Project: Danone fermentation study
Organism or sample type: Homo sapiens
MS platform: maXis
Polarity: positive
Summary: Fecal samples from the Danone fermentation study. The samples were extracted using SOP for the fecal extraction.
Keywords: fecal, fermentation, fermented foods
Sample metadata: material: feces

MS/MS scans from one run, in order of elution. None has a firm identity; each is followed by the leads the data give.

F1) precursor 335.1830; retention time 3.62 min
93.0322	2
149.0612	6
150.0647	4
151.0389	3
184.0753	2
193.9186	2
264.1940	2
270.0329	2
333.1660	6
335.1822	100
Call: No confident formula. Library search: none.

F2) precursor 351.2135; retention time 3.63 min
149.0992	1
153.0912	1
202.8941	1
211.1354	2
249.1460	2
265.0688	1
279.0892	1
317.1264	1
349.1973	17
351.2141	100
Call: Tentative composition C18H32NaO5+.

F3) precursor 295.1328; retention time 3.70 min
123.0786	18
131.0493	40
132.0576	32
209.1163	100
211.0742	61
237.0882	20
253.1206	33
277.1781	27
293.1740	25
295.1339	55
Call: The ion is C19H19O3+. A better scan would help confirm this.
